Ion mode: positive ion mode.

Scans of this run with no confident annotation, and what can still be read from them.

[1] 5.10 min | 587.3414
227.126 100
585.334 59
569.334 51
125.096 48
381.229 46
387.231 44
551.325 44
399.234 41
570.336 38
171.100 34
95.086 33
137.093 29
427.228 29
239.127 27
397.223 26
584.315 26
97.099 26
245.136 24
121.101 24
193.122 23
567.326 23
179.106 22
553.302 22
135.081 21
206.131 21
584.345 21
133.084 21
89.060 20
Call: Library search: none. Formula: undetermined. By mass alone: 125.096 C8H13O+, 121.101 C9H13+, 89.060 C4H9O2+.

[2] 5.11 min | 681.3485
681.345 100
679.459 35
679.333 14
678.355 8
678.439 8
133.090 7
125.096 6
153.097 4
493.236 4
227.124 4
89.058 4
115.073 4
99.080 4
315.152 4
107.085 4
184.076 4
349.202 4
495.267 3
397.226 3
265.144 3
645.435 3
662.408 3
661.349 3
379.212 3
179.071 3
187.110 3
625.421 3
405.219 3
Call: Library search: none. Formula: undetermined. By mass alone: 125.096 C8H13O+, 107.085 C8H11+, 99.080 C6H11O+.

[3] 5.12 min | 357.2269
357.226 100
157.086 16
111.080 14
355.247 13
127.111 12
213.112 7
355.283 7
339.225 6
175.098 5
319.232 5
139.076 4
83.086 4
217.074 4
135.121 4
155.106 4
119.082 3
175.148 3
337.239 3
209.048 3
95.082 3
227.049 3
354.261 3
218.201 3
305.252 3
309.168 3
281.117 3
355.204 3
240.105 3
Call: Tentative composition C19H33O6+.
